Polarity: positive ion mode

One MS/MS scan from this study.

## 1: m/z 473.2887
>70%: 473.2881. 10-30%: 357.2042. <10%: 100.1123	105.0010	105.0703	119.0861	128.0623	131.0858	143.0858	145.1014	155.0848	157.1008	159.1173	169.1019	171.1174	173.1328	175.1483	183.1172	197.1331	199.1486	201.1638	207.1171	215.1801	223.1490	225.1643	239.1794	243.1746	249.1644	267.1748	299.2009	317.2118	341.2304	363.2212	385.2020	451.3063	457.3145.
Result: Small ions: 173.1328 C13H17+, 171.1174 C13H15+, 169.1019 C13H13+, 159.1173 C12H15+, 145.1014 C11H13+, 143.0858 C11H11+, 131.0858 C10H11+, 105.0703 C8H9+, 100.1123 C6H14N+. Formula: undetermined. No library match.
